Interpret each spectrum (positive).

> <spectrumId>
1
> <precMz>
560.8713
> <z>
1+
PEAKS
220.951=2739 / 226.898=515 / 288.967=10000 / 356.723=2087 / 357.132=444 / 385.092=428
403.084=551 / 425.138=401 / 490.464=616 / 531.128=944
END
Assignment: Reads as inorganic or metal-containing ion. Retention 351 s.

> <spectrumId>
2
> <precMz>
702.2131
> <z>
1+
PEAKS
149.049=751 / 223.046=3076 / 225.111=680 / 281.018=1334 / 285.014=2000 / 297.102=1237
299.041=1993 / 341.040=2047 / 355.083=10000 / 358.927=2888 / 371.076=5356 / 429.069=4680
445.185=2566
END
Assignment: Reads as siloxane background ion. This scan alone may not settle the call. Retention 347 s.

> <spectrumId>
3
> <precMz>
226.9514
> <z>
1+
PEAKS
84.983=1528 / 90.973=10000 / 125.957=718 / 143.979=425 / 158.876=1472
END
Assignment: Reads as inorganic or metal-containing ion. Retention 355 s.

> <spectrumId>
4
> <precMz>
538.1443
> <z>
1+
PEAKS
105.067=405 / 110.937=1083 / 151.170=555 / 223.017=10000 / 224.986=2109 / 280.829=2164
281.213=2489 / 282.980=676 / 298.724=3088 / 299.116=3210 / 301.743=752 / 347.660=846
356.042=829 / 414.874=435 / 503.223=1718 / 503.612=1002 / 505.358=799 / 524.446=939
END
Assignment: Reads as siloxane background ion. This scan alone may not settle the call. Retention 355 s.

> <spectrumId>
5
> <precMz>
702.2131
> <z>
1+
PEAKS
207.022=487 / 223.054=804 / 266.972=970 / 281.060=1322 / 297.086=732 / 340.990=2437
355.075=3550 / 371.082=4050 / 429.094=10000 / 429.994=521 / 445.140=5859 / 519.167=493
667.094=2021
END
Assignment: Reads as siloxane background ion. This scan alone may not settle the call. Retention 347 s.

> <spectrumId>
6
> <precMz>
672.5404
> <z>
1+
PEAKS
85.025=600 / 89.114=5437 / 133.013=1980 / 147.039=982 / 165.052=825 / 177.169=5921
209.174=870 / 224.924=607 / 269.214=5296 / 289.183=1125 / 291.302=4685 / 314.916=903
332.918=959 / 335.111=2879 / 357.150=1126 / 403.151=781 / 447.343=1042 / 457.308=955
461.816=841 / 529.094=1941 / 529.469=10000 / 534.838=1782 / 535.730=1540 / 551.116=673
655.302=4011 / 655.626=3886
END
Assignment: Ion formula probably C38H74NO8+. Retention 353 s.

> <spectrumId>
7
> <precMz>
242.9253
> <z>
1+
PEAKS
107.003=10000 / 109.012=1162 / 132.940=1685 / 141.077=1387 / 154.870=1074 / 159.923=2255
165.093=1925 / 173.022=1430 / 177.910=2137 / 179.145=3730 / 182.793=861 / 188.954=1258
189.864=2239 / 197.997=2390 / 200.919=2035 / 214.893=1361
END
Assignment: Neutral losses: C2H4 to 214.893. Retention 348 s.

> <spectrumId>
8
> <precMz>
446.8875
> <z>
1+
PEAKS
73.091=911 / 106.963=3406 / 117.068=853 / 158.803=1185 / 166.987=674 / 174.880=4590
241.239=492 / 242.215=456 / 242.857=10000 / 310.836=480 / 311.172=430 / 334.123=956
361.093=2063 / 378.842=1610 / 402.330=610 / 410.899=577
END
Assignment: Reads as inorganic or metal-containing ion. Retention 359 s.

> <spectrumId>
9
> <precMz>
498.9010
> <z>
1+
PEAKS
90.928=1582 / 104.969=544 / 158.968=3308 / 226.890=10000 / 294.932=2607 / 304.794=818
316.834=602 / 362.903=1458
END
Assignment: Reads as inorganic or metal-containing ion. Retention 349 s.

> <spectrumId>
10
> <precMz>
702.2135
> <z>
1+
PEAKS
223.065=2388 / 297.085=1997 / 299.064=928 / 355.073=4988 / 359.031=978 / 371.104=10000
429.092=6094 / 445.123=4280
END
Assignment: Reads as siloxane background ion. Retention 351 s.

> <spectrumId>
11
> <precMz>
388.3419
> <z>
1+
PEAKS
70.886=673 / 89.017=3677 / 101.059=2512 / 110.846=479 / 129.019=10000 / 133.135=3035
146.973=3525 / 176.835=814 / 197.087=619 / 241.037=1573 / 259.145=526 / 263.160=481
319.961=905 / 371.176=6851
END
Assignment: The ion is C22H46NO4+. Another ion of the same compound would help confirm this. Much of the strong signal is not assigned to this ion. Retention 355 s.

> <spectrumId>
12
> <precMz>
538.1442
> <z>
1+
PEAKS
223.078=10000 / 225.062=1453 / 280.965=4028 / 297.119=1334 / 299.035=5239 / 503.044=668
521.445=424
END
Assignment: Reads as siloxane background ion. This scan alone may not settle the call. Retention 343 s.

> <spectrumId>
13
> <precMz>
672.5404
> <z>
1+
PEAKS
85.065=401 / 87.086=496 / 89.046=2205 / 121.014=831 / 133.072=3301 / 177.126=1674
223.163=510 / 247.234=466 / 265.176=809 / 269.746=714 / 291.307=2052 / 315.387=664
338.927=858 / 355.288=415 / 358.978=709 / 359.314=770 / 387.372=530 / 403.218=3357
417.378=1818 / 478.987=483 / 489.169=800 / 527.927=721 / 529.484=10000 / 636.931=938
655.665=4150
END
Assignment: Ion formula probably C38H74NO8+. Retention 361 s.

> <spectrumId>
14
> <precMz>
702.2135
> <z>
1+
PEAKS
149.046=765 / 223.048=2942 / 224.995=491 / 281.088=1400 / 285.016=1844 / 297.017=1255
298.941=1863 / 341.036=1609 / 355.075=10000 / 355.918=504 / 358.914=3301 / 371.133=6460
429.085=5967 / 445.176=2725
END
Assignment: Reads as siloxane background ion. This scan alone may not settle the call. Retention 350 s.

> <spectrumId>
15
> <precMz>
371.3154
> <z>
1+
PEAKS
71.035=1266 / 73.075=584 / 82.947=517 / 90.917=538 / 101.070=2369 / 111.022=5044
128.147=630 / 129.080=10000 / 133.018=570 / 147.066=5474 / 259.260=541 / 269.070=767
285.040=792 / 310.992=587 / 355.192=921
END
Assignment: The ion is C22H43O4+. This scan alone may not settle the call. Retention 356 s.

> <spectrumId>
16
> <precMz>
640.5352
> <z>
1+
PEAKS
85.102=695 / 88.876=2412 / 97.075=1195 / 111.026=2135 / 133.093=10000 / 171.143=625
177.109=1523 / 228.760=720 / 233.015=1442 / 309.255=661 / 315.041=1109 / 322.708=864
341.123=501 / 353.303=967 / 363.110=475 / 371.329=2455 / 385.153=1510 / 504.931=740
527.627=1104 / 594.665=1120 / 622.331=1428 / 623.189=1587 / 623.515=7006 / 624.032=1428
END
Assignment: Ion formula probably C34H74NO9+. This scan alone may not settle the call. Retention 354 s.

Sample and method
Species: Komagataella phaffii
Instrument: Orbitrap ID-X
Preparation in this study: Reverse phase Acquity HSS T3 column (2.1x150 mm, 1.8 um), ACN/water and IPA/ACN with ammonium formate and formic acid, 23 min gradient; Orbitrap ID-X, positive mode, MSn with ion trap MS3.
This injection: method: reverse phase, positive mode, MSn (MS3) on Orbitrap ID-X; material: yeast cells
Data set: Komagataella phaffii lipids RP IDX
